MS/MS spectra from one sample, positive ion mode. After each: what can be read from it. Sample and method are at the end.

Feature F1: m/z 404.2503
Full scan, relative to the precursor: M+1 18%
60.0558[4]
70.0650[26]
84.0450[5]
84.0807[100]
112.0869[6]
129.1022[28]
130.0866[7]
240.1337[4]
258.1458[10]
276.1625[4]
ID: [M+H]+ of C17H33N5O6; a weak lead is lysylglutamyllysine, NCCCCC(N)C(=O)NC(CCC(=O)O)C(=O)NC(CCCCN)C(=O)O or something close to it. Class: Polypeptides. RT = 17.3 min Collision energy 50.
Ranked candidates for C17H33N5O6 [M+H]+: lysylglutamyllysine, NCCCCC(N)C(=O)NC(CCC(=O)O)C(=O)NC(CCCCN)C(=O)O 64% | glutamyllysyllysine, NCCCCC(NC(=O)C(CCCCN)NC(=O)C(N)CCC(=O)O)C(=O)O 4% | none of these 32%
Peak formulas, by exact mass: 130.0866: C6H12NO2+ | 129.1022: C6H13N2O+ | 112.0869: C5H10N3+ | 84.0807: C5H10N+ | 84.0450: C4H6NO+ | 70.0650: C4H8N+

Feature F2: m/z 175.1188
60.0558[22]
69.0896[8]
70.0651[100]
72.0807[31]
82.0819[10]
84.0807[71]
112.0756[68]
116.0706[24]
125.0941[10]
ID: Likely Arginine, NC(N)=NCCCC(N)C(=O)O (C6H14N4O2, [M+H]+). The spectrum may be mixed. RT = 17.3 min Collision energy 50.
Ranked candidates for C6H14N4O2 [M+H]+: Arginine, NC(N)=NCCCC(N)C(=O)O 75% | none of these 25%
Peak formulas, by exact mass: 116.0706: C5H10NO2+ (*CCCC(N)C(=O)O) | 84.0807: C5H10N+ | 72.0807: C4H10N+ | 70.0651: C4H8N+

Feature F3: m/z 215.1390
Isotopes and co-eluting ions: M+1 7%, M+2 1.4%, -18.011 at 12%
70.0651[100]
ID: Likely H-Pro-Val-OH, CC(C)C(NC(=O)C1CCCN1)C(=O)O or a close isomer (C10H18N2O3, [M+H]+). RT = 17.3 min Collision energy 50.
Ranked candidates for C10H18N2O3 [M+H]+: H-Pro-Val-OH, CC(C)C(NC(=O)C1CCCN1)C(=O)O 78% | none of these 22%
Peak formulas, by exact mass: 70.0651: C4H8N+

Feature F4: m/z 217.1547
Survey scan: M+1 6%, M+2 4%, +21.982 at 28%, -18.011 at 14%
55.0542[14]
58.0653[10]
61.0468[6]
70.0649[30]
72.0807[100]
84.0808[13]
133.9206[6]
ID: Likely formula C10H20N2O3 ([M+H]+, ion C10H21N2O3+). RT = 17.3 min Collision energy 50.
Ranked candidates for C10H20N2O3 [M+H]+: Valylvaline, CC(C)C(N)C(=O)NC(C(=O)O)C(C)C 12% | none of these 88%
Peak formulas, by exact mass: 84.0808: C5H10N+ | 72.0807: C4H10N+ | 70.0649: C4H8N+ | 58.0653: C3H8N+ | 55.0542: C4H7+

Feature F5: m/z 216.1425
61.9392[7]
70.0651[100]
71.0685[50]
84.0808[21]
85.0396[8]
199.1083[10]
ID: Likely H-Pro-Val-OH, CC(C)C(NC(=O)C1CCCN1)C(=O)O or a close isomer (C10H18N2O3, [M+H]+). The selected precursor is its M+1 isotope peak. The spectrum may be mixed. RT = 17.3 min Collision energy 50.

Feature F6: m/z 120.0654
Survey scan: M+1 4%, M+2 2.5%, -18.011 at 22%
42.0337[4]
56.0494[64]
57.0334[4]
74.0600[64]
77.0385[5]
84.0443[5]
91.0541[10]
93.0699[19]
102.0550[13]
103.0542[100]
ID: Ion formula C4H10NO3+; adduct and structure open. Class: Carboxylic acids and derivatives. RT = 17.3 min Collision energy 50.
Peak formulas, by exact mass: 102.0550: C4H8NO2+ | 84.0443: C4H6NO+ | 74.0600: C3H8NO+ | 57.0334: C3H5O+ | 56.0494: C3H6N+

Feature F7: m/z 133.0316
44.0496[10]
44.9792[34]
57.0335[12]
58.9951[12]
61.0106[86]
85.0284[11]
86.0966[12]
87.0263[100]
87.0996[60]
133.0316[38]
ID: Losses from the precursor: CH2O2 to 87.0263. Fragments with one fitting formula: 85.0284 C4H5O2+, 57.0335 C3H5O+. The spectrum may be mixed. RT = 17.3 min Collision energy 50.

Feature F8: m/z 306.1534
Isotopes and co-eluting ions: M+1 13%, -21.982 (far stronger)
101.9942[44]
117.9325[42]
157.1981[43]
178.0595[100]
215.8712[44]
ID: Likely formula C12H21N5O3 ([M+Na]+, ion C12H21N5NaO3+). This scan alone may not settle the call. RT = 17.3 min Collision energy 50.
Ranked candidates for C12H21N5O3 [M+Na]+: lysylhistidine, NCCCCC(N)C(=O)NC(Cc1cnc[nH]1)C(=O)O 13% | none of these 87%

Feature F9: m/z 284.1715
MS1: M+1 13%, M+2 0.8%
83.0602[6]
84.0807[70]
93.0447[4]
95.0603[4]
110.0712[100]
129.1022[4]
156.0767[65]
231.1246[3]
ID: Likely lysylhistidine, NCCCCC(N)C(=O)NC(Cc1cnc[nH]1)C(=O)O or a close isomer (C12H21N5O3, [M+H]+). RT = 17.3 min Collision energy 50.
Ranked candidates for C12H21N5O3 [M+H]+: lysylhistidine, NCCCCC(N)C(=O)NC(Cc1cnc[nH]1)C(=O)O 72% | none of these 28%
Peak formulas, by exact mass: 156.0767: C6H10N3O2+ | 129.1022: C6H13N2O+ | 110.0712: C5H8N3+ | 95.0603: C5H7N2+ | 84.0807: C5H10N+ | 83.0602: C4H7N2+

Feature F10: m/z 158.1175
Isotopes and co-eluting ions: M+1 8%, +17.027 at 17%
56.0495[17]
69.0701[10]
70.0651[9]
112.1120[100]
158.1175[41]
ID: Likely formula C8H15NO2 ([M+H]+, ion C8H16NO2+). Class: Carboxylic acids and derivatives. RT = 17.3 min Collision energy 50.
Ranked candidates for C8H15NO2 [M+H]+: azocane-2-carboxylic acid, O=C(O)C1CCCCCCN1 10% | 2-piperidin-1-ylpropanoic acid, CC(C(=O)O)N1CCCCC1 4% | none of these 86%
Peak formulas, by exact mass: 158.1175: C8H16NO2+ precursor | 112.1120: C7H14N+ | 70.0651: C4H8N+ | 69.0701: C5H9+ | 56.0495: C3H6N+

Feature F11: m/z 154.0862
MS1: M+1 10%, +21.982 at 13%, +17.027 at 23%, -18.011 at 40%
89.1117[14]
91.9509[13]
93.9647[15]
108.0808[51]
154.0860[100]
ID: Likely formula C8H11NO2 ([M+H]+, ion C8H12NO2+). RT = 17.3 min Collision energy 50.
Peak formulas, by exact mass: 154.0860: C8H12NO2+ precursor | 108.0808: C7H10N+

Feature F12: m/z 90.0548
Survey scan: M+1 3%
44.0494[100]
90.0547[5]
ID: [M+H]+ of C3H7NO2; best candidate, uncertain: Alanine, CC(N)C(=O)O. RT = 17.3 min Collision energy 50.
Ranked candidates for C3H7NO2 [M+H]+: Alanine, CC(N)C(=O)O 51% | Sarcosine, CNCC(=O)O 13% | none of these 36%
Peak formulas, by exact mass: 90.0547: C3H8NO2+ precursor | 44.0494: C2H6N+

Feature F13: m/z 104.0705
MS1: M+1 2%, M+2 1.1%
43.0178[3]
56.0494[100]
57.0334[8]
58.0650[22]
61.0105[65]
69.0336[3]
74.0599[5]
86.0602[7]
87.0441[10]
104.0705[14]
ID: Likely formula C4H9NO2 ([M+H]+, ion C4H10NO2+). RT = 17.3 min Collision energy 50.
Ranked candidates for C4H9NO2 [M+H]+: (3-aminooxetan-3-yl)methanol, NC1(CO)COC1 11% | none of these 89%
Peak formulas, by exact mass: 104.0705: C4H10NO2+ precursor | 87.0441: C4H7O2+ | 86.0602: C4H8NO+ | 74.0599: C3H8NO+ | 58.0650: C3H8N+ | 57.0334: C3H5O+ | 56.0494: C3H6N+

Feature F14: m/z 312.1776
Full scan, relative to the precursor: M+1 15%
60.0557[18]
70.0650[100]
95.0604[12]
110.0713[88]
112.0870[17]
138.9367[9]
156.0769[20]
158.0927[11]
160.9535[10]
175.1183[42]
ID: [M+H]+ of C12H21N7O3; a weak lead is arginylhistidine, N=C(N)NCCCC(N)C(=O)NC(Cc1cnc[nH]1)C(=O)O or something close to it. Class: Carboxylic acids and derivatives. RT = 17.3 min Collision energy 50.
Ranked candidates for C12H21N7O3 [M+H]+: arginylhistidine, N=C(N)NCCCC(N)C(=O)NC(Cc1cnc[nH]1)C(=O)O 32% | histidylarginine, NC(N)=NCCCC(NC(=O)C(N)Cc1cnc[nH]1)C(=O)O 5% | none of these 63%
Peak formulas, by exact mass: 175.1183: C6H15N4O2+ | 158.0927: C6H12N3O2+ | 156.0769: C6H10N3O2+ | 112.0870: C5H10N3+ | 110.0713: C5H8N3+ | 95.0604: C5H7N2+ | 70.0650: C4H8N+

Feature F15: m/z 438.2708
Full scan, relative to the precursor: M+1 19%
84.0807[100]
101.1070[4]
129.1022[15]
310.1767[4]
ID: [M+H]+ of C21H35N5O5; a weak lead is Lys-Lys-Tyr, NCCCCC(N)C(=O)NC(CCCCN)C(=O)NC(Cc1ccc(O)cc1)C(=O)O or something close to it. RT = 17.4 min Collision energy 50.
Ranked candidates for C21H35N5O5 [M+H]+: Lysyl-tyrosyl-lysine acetate, NCCCCC(N)C(=O)NC(Cc1ccc(O)cc1)C(=O)NC(CCCCN)C(=O)O 28% | Lys-Lys-Tyr, NCCCCC(N)C(=O)NC(CCCCN)C(=O)NC(Cc1ccc(O)cc1)C(=O)O 24% | none of these 48%
Peak formulas, by exact mass: 129.1022: C6H13N2O+ | 101.1070: C5H13N2+ | 84.0807: C5H10N+

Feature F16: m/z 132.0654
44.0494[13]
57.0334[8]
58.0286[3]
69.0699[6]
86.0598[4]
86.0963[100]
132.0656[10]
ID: Ion formula C5H10NO3+; adduct and structure open. Some main peaks are unassigned, so the spectrum may be mixed. The spectrum may be mixed. RT = 17.4 min Collision energy 50.

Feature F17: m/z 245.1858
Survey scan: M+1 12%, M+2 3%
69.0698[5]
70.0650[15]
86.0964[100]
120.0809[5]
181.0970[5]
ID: [M+H]+ of C12H24N2O3; a weak lead is H-Leu-Ile-OH, CCC(C)C(NC(=O)C(N)CC(C)C)C(=O)O or something close to it. Class: Carboxylic acids and derivatives. RT = 17.4 min Collision energy 50.
Peak formulas, by exact mass: 120.0809: C8H10N+ | 86.0964: C5H12N+ | 70.0650: C4H8N+ | 69.0698: C5H9+

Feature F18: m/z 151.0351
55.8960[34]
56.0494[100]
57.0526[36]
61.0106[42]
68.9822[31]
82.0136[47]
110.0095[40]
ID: Reads as magnesium adduct ion (MgC5H7N2O2+). The spectrum may be mixed. RT = 17.4 min Collision energy 50.

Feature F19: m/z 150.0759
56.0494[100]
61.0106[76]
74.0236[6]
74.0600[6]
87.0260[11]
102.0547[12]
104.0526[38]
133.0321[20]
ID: Likely formula C5H11NO4 ([M+H]+, ion C5H12NO4+). Some main peaks are unassigned, so the spectrum may be mixed. The spectrum may be mixed. RT = 17.4 min Collision energy 50.

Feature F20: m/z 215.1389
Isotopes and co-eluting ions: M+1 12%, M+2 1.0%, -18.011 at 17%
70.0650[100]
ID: Likely H-Pro-Val-OH, CC(C)C(NC(=O)C1CCCN1)C(=O)O or a close isomer (C10H18N2O3, [M+H]+). Class: Carboxylic acids and derivatives. RT = 17.4 min Collision energy 50.
Ranked candidates for C10H18N2O3 [M+H]+: H-Pro-Val-OH, CC(C)C(NC(=O)C1CCCN1)C(=O)O 78% | none of these 22%
Peak formulas, by exact mass: 70.0650: C4H8N+

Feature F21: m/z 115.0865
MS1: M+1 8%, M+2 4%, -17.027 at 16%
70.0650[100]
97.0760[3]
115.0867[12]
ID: Ion formula C5H11N2O+; adduct and structure open. Class: Carboxylic acids and derivatives. RT = 17.4 min Collision energy 50.
Ranked candidates: Ornithine, NCCCC(N)C(=O)O as [M+H-H2O]+ 30% | prolinamide, NC(=O)C1CCCN1 as [M+H]+ 8% | 3-aminopiperidin-2-one, NC1CCCNC1=O as [M+H]+ 5% | none of these 57%
Peak formulas, by exact mass: 115.0867: C5H11N2O+ precursor | 70.0650: C4H8N+

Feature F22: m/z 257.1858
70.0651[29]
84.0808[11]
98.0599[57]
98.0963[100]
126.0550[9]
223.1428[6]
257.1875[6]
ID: Best ion formula, uncertain: C13H25N2O3+. The spectrum may be mixed. RT = 17.4 min Collision energy 50.
Peak formulas, by exact mass: 257.1875: C13H25N2O3+ precursor | 126.0550: C6H8NO2+ | 98.0963: C6H12N+ | 98.0599: C5H8NO+ | 84.0808: C5H10N+ | 70.0651: C4H8N+

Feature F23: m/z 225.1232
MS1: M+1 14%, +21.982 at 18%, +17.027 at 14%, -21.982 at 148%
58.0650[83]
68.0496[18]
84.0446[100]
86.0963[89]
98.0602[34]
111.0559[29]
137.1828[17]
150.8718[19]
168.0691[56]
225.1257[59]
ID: Fragments with one fitting formula: 98.0602 C5H8NO+, 86.0963 C5H12N+, 84.0446 C4H6NO+, 68.0496 C4H6N+, 58.0650 C3H8N+. Commonly read as 86.0963 (leucine or isoleucine immonium), 84.0446 (glutamate or glutamine fragment), though other structures fit. RT = 17.4 min Collision energy 50.

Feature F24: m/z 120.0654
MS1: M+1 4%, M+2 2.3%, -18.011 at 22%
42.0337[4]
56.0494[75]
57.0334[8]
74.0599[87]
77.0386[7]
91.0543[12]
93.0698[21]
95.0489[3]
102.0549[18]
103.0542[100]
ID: Ion formula C4H10NO3+; adduct and structure open. Class: Carboxylic acids and derivatives. RT = 17.4 min Collision energy 50.
Peak formulas, by exact mass: 102.0549: C4H8NO2+ | 74.0599: C3H8NO+ | 57.0334: C3H5O+ | 56.0494: C3H6N+ | 42.0337: C2H4N+

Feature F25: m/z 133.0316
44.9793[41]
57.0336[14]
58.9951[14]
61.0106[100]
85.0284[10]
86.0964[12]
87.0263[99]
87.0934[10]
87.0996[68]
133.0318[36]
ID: Losses from the precursor: CH2O2 to 87.0263. Fragments with one fitting formula: 85.0284 C4H5O2+, 57.0336 C3H5O+. The spectrum may be mixed. RT = 17.4 min Collision energy 50.

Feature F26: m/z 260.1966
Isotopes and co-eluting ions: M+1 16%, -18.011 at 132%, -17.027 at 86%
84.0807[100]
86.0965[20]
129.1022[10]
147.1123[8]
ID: [M+H]+ of C12H25N3O3; a weak lead is H-Lys-Leu-OH, CC(C)CC(NC(=O)C(N)CCCCN)C(=O)O or something close to it. Class: Carboxylic acids and derivatives. RT = 17.4 min Collision energy 50.
Ranked candidates for C12H25N3O3 [M+H]+: H-Lys-Leu-OH, CC(C)CC(NC(=O)C(N)CCCCN)C(=O)O 57% | Lysyl-Isoleucine, CCC(C)C(NC(=O)C(N)CCCCN)C(=O)O 4% | none of these 39%
Peak formulas, by exact mass: 147.1123: C6H15N2O2+ | 129.1022: C6H13N2O+ | 86.0965: C5H12N+ | 84.0807: C5H10N+

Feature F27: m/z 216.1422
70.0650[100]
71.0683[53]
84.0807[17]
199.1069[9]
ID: Likely formula C10H18N2O3 ([M+H]+, ion C10H19N2O3+). The selected precursor is its M+1 isotope peak. The spectrum may be mixed. RT = 17.4 min Collision energy 50.

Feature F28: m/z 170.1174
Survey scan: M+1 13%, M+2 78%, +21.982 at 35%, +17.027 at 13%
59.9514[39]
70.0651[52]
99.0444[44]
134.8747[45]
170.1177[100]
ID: Likely formula C9H15NO2 ([M+H]+, ion C9H16NO2+). RT = 17.4 min Collision energy 50.
Ranked candidates for C9H15NO2 [M+H]+: 4-(but-3-en-2-ylamino)-3-methylbut-2-enoic acid, C=CC(C)NCC(C)=CC(=O)O 10% | none of these 90%
Peak formulas, by exact mass: 170.1177: C9H16NO2+ precursor | 99.0444: C5H7O2+ | 70.0651: C4H8N+

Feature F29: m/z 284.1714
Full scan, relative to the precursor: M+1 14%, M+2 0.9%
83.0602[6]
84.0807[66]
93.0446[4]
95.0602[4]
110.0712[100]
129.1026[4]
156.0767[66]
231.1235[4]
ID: Likely lysylhistidine, NCCCCC(N)C(=O)NC(Cc1cnc[nH]1)C(=O)O or a close isomer (C12H21N5O3, [M+H]+). Class: Carboxylic acids and derivatives. RT = 17.4 min Collision energy 50.
Ranked candidates for C12H21N5O3 [M+H]+: lysylhistidine, NCCCCC(N)C(=O)NC(Cc1cnc[nH]1)C(=O)O 72% | none of these 28%
Peak formulas, by exact mass: 156.0767: C6H10N3O2+ | 129.1026: C6H13N2O+ | 110.0712: C5H8N3+ | 95.0602: C5H7N2+ | 93.0446: C5H5N2+ | 84.0807: C5H10N+ | 83.0602: C4H7N2+

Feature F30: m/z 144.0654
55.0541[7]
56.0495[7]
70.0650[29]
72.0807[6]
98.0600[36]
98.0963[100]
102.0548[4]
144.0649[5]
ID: Likely formula C6H9NO3 ([M+H]+, ion C6H10NO3+). Some main peaks are unassigned, so the spectrum may be mixed. The spectrum may be mixed. RT = 17.4 min Collision energy 50.

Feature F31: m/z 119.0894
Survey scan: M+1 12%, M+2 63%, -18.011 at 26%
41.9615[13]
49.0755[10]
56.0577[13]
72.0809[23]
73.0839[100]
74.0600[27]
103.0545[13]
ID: Losses from the precursor: CH2O2 to 73.0839. RT = 17.4 min Collision energy 50.

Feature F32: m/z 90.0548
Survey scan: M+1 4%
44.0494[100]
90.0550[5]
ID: [M+H]+ of C3H7NO2; best candidate, uncertain: Alanine, CC(N)C(=O)O. RT = 17.4 min Collision energy 50.
Ranked candidates for C3H7NO2 [M+H]+: Alanine, CC(N)C(=O)O 51% | Sarcosine, CNCC(=O)O 13% | none of these 36%
Peak formulas, by exact mass: 90.0550: C3H8NO2+ precursor | 44.0494: C2H6N+

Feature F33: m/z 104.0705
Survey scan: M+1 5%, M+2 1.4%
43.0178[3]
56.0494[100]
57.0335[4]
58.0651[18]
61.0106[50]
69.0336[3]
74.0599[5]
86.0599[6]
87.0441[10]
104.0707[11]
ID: Likely formula C4H9NO2 ([M+H]+, ion C4H10NO2+). RT = 17.4 min Collision energy 50.
Ranked candidates for C4H9NO2 [M+H]+: (3-aminooxetan-3-yl)methanol, NC1(CO)COC1 11% | none of these 89%
Peak formulas, by exact mass: 104.0707: C4H10NO2+ precursor | 87.0441: C4H7O2+ | 86.0599: C4H8NO+ | 74.0599: C3H8NO+ | 58.0651: C3H8N+ | 57.0335: C3H5O+ | 56.0494: C3H6N+

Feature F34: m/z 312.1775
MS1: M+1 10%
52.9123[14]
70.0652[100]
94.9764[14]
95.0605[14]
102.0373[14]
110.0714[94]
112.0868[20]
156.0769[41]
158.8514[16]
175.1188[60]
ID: [M+H]+ of C12H21N7O3; a weak lead is arginylhistidine, N=C(N)NCCCC(N)C(=O)NC(Cc1cnc[nH]1)C(=O)O or something close to it. RT = 17.4 min Collision energy 50.
Ranked candidates for C12H21N7O3 [M+H]+: arginylhistidine, N=C(N)NCCCC(N)C(=O)NC(Cc1cnc[nH]1)C(=O)O 32% | histidylarginine, NC(N)=NCCCC(NC(=O)C(N)Cc1cnc[nH]1)C(=O)O 5% | none of these 63%
Peak formulas, by exact mass: 175.1188: C6H15N4O2+ | 156.0769: C6H10N3O2+ | 112.0868: C5H10N3+ | 110.0714: C5H8N3+ | 95.0605: C5H7N2+ | 70.0652: C4H8N+

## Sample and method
Organism or sample type: Escherichia coli
Acquired on: Thermo Orbitrap Exploris 240
Sample: strain: clinical isolate; time: 0 h; material: culture supernatant; dose: 4x MIC
Dataset: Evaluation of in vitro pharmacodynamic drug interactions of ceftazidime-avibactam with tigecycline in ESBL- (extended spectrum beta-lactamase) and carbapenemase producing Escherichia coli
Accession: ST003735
